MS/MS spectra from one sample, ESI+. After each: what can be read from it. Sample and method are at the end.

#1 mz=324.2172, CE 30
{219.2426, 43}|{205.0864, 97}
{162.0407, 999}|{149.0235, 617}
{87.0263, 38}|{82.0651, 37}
Ion formula probably C18H30NO4+. Some main peaks are unassigned, so the spectrum may be mixed. RT 0.4 min.

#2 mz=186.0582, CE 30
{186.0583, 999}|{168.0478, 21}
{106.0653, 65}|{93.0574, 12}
Ion formula probably C8H12NO2S+. This spectrum alone may not be enough to confirm it. (p = 0.56). RT 0.4 min.
Assigned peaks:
  m/z 93.0574 C6H7N+•
  m/z 106.0653 C7H8N+ (CH4O2S lost)
  m/z 168.0478 C8H10NOS+ (H2O lost)
  m/z 186.0583 C8H12NO2S+ (precursor)

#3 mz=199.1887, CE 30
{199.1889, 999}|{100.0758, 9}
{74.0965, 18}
Ion formula C12H24NO+; adduct and structure open. The selected precursor is its M+1 isotope peak. (p = 0.97). RT 0.4 min.

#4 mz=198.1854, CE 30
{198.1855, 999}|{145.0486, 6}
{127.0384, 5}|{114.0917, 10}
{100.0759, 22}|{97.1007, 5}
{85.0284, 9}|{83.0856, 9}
Tentative formulas, best first: C12H24NO+ 0.66. If right, neutral C12H23NO, [M+H]+. Under C12H24NO+: fragments: 114.0917 C6H12NO+, 100.0759 C5H10NO+, 97.1007 C7H13+, 83.0856 C6H11+. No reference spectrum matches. RT 0.4 min.

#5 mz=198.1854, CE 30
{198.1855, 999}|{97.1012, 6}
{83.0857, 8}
Ion formula C12H24NO+; adduct and structure open. This scan alone may not settle the call. (p = 0.95). RT 0.5 min.
Assigned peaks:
  m/z 83.0857 C6H11+ (C6H13NO lost)
  m/z 97.1012 C7H13+ (C5H11NO lost)
  m/z 198.1855 C12H24NO+ (precursor)

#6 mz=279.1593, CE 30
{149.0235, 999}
Tentatively Diisobutyl phthalate, CC(C)COC(=O)c1ccccc1C(=O)OCC(C)C or a related isomer (C16H22O4, [M+H]+). (p = 0.52). RT 0.5 min.
Assigned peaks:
  m/z 149.0235 C8H5O3+ (C8H18O lost)
Chance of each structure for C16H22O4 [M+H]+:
  Dibutyl phthalate, CCCCOC(=O)c1ccccc1C(=O)OCCCC, p=30%
  Diisobutyl phthalate, CC(C)COC(=O)c1ccccc1C(=O)OCC(C)C, p=10%
  Octyl hydrogen phthalate, CCCCCCCCOC(=O)c1ccccc1C(=O)O, p=6%
  none of these, p=54%

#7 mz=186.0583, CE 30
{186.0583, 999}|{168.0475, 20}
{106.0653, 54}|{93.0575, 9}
Ion formula probably C8H12NO2S+. This spectrum alone may not be enough to confirm it. (p = 0.78). RT 0.5 min.
Assigned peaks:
  m/z 93.0575 C6H7N+•
  m/z 106.0653 C7H8N+ (CH4O2S lost)
  m/z 168.0475 C8H10NOS+ (H2O lost)
  m/z 186.0583 C8H12NO2S+ (precursor)

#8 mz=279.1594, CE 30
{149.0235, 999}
Tentatively Dibutyl phthalate, CCCCOC(=O)c1ccccc1C(=O)OCCCC or a related isomer (C16H22O4, [M+H]+). Class: Benzene and substituted derivatives. (p = 0.61). RT 0.6 min.
Assigned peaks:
  m/z 149.0235 C8H5O3+ (C8H18O lost)
Chance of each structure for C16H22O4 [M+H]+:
  Dibutyl phthalate, CCCCOC(=O)c1ccccc1C(=O)OCCCC, p=48%
  Diisobutyl phthalate, CC(C)COC(=O)c1ccccc1C(=O)OCC(C)C, p=7%
  Octyl hydrogen phthalate, CCCCCCCCOC(=O)c1ccccc1C(=O)O, p=6%
  MEHP, CCCCC(CC)COC(=O)c1ccccc1C(=O)O, p=4%
  none of these, p=35%

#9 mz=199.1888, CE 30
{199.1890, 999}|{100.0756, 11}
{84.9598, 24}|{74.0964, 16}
Ion formula C12H24NO+; adduct and structure open. The selected precursor is its M+1 isotope peak. (p = 0.94). RT 0.6 min.

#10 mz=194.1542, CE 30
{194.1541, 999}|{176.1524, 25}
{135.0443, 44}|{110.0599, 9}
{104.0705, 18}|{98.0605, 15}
Ion formula probably C12H20NO+. This ion alone may not settle the call. RT 0.6 min.

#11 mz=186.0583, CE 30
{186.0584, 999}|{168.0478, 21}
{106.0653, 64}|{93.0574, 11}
Ion formula probably C8H12NO2S+. This spectrum alone may not be enough to confirm it. (p = 0.73). RT 0.6 min.
Assigned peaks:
  m/z 93.0574 C6H7N+•
  m/z 106.0653 C7H8N+ (CH4O2S lost)
  m/z 168.0478 C8H10NOS+ (H2O lost)
  m/z 186.0584 C8H12NO2S+ (precursor)

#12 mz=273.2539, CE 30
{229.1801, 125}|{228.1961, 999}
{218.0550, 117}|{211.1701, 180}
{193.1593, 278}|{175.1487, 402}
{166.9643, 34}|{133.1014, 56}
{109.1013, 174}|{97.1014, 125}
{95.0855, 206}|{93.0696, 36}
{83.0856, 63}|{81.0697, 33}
Ion formula probably C15H33N2O2+. This ion alone may not settle the call. (p = 0.83). RT 0.6 min.
Assigned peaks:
  m/z 83.0856 C6H11+ (C9H22N2O2 lost)
  m/z 95.0855 C7H11+ (C8H22N2O2 lost)
  m/z 97.1014 C7H13+ (C8H20N2O2 lost)
  m/z 109.1013 C8H13+ (C7H20N2O2 lost)
  m/z 133.1014 C10H13+ (C5H20N2O2 lost)
  m/z 228.1961 C13H26NO2+ (C2H7N lost)

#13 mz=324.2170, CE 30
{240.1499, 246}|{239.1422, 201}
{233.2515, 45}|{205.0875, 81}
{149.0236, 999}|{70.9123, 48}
Ion formula probably C18H30NO4+. Class: Benzene and substituted derivatives. (p = 0.71). RT 0.6 min.
Assigned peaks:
  m/z 149.0236 C8H5O3+ (C10H25NO lost)

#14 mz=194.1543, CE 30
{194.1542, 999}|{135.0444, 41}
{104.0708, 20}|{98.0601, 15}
Ion formula probably C12H20NO+. This ion alone may not settle the call. RT 0.6 min.

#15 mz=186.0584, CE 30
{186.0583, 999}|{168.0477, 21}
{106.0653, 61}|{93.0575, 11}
Ion formula probably C8H12NO2S+. This spectrum alone may not be enough to confirm it. (p = 0.82). RT 0.6 min.
Assigned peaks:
  m/z 93.0575 C6H7N+•
  m/z 106.0653 C7H8N+ (CH4O2S lost)
  m/z 168.0477 C8H10NOS+ (H2O lost)
  m/z 186.0583 C8H12NO2S+ (precursor)

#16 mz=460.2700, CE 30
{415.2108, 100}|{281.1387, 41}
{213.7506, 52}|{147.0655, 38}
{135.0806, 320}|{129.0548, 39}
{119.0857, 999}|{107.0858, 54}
Ion formula probably C26H38NO6+. This scan alone may not settle the call. (p = 0.80). RT 0.6 min.
Assigned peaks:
  m/z 107.0858 C8H11+
  m/z 119.0857 C9H11+
  m/z 135.0806 C9H11O+
  m/z 281.1387 C15H21O5+ (C11H17NO lost)
  m/z 415.2108 C24H31O6+ (C2H7N lost)

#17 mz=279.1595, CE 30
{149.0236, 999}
Tentatively Dibutyl phthalate, CCCCOC(=O)c1ccccc1C(=O)OCCCC or a related isomer (C16H22O4, [M+H]+). Class: Benzene and substituted derivatives. (p = 0.61). RT 0.6 min.
Assigned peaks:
  m/z 149.0236 C8H5O3+ (C8H18O lost)
Chance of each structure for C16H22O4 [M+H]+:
  Dibutyl phthalate, CCCCOC(=O)c1ccccc1C(=O)OCCCC, p=47%
  Diisobutyl phthalate, CC(C)COC(=O)c1ccccc1C(=O)OCC(C)C, p=6%
  Octyl hydrogen phthalate, CCCCCCCCOC(=O)c1ccccc1C(=O)O, p=4%
  Butyl isobutyl phthalate, CCCCOC(=O)c1ccccc1C(=O)OCC(C)C, p=3%
  none of these, p=40%

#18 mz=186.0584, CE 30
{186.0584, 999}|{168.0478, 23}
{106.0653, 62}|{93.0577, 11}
Ion formula probably C8H12NO2S+. This spectrum alone may not be enough to confirm it. (p = 0.77). RT 0.7 min.
Assigned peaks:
  m/z 93.0577 C6H7N+•
  m/z 106.0653 C7H8N+ (CH4O2S lost)
  m/z 168.0478 C8H10NOS+ (H2O lost)
  m/z 186.0584 C8H12NO2S+ (precursor)

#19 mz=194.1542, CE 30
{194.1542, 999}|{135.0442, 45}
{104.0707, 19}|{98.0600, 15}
Ion formula probably C12H20NO+. This ion alone may not settle the call. RT 0.7 min.

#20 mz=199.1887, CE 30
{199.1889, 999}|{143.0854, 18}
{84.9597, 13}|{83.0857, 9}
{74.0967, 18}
Ion formula probably C12H24NO+. The selected precursor is its M+1 isotope peak. RT 0.7 min.

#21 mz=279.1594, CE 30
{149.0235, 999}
Tentatively Dibutyl phthalate, CCCCOC(=O)c1ccccc1C(=O)OCCCC or a related isomer (C16H22O4, [M+H]+). (p = 0.61). RT 0.7 min.
Assigned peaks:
  m/z 149.0235 C8H5O3+ (C8H18O lost)
Chance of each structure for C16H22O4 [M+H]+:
  Dibutyl phthalate, CCCCOC(=O)c1ccccc1C(=O)OCCCC, p=48%
  Diisobutyl phthalate, CC(C)COC(=O)c1ccccc1C(=O)OCC(C)C, p=6%
  Octyl hydrogen phthalate, CCCCCCCCOC(=O)c1ccccc1C(=O)O, p=5%
  none of these, p=41%

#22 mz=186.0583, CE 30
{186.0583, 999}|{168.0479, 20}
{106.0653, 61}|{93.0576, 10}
Ion formula probably C8H12NO2S+. This spectrum alone may not be enough to confirm it. (p = 0.64). RT 0.7 min.
Assigned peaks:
  m/z 93.0576 C6H7N+•
  m/z 106.0653 C7H8N+ (CH4O2S lost)
  m/z 168.0479 C8H10NOS+ (H2O lost)
  m/z 186.0583 C8H12NO2S+ (precursor)

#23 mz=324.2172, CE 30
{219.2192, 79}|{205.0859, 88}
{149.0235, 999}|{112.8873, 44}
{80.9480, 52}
C18H30NO4+; most likely C18H26O4 as [M+NH4]+. No structure assigned. Class: Benzene and substituted derivatives. (p = 0.97). RT 0.7 min.
Assigned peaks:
  m/z 149.0235 C8H5O3+ (C10H25NO lost)
Chance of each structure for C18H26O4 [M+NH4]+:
  1-O-butyl 2-O-hexyl benzene-1,2-dicarboxylate, CCCCCCOC(=O)c1ccccc1C(=O)OCCCC, p=12%
  none of these, p=88%

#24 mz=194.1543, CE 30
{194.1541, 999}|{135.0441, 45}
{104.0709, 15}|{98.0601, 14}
Ion formula C12H20NO+; adduct and structure open. This ion alone may not settle the call. RT 0.7 min.

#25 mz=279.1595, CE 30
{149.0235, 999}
Tentatively Dibutyl phthalate, CCCCOC(=O)c1ccccc1C(=O)OCCCC or a related isomer (C16H22O4, [M+H]+). Class: Benzene and substituted derivatives. (p = 0.61). RT 0.7 min.
Assigned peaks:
  m/z 149.0235 C8H5O3+ (C8H18O lost)
Chance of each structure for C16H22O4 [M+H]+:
  Dibutyl phthalate, CCCCOC(=O)c1ccccc1C(=O)OCCCC, p=47%
  Diisobutyl phthalate, CC(C)COC(=O)c1ccccc1C(=O)OCC(C)C, p=6%
  Octyl hydrogen phthalate, CCCCCCCCOC(=O)c1ccccc1C(=O)O, p=5%
  none of these, p=42%

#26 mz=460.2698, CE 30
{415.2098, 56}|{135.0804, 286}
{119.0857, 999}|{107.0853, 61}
Ion formula probably C26H38NO6+. This scan alone may not settle the call. (p = 0.80). RT 0.7 min.
Assigned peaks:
  m/z 107.0853 C8H11+
  m/z 119.0857 C9H11+
  m/z 135.0804 C9H11O+

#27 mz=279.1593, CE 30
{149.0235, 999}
Tentatively Dibutyl phthalate, CCCCOC(=O)c1ccccc1C(=O)OCCCC or a related isomer (C16H22O4, [M+H]+). Class: Benzene and substituted derivatives. (p = 0.61). RT 0.8 min.
Assigned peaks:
  m/z 149.0235 C8H5O3+ (C8H18O lost)
Chance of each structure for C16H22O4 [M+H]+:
  Dibutyl phthalate, CCCCOC(=O)c1ccccc1C(=O)OCCCC, p=48%
  Diisobutyl phthalate, CC(C)COC(=O)c1ccccc1C(=O)OCC(C)C, p=7%
  Octyl hydrogen phthalate, CCCCCCCCOC(=O)c1ccccc1C(=O)O, p=5%
  MEHP, CCCCC(CC)COC(=O)c1ccccc1C(=O)O, p=4%
  none of these, p=36%

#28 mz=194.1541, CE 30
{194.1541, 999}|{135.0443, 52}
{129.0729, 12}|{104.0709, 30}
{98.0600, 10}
Ion formula probably C12H20NO+. This ion alone may not settle the call. RT 0.8 min.

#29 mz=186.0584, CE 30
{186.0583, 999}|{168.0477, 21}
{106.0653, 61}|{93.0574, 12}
Ion formula probably C8H12NO2S+. This spectrum alone may not be enough to confirm it. (p = 0.82). RT 0.8 min.
Assigned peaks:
  m/z 93.0574 C6H7N+•
  m/z 106.0653 C7H8N+ (CH4O2S lost)
  m/z 168.0477 C8H10NOS+ (H2O lost)
  m/z 186.0583 C8H12NO2S+ (precursor)

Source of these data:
Organism: Arabidopsis thaliana
Instrument: Thermo Q Exactive HF hybrid Orbitrap
Method: lipidomics, CSH C18, positive mode
Material: plant tissue
Title: Arabidopsis Nit1 knockout metabolomics
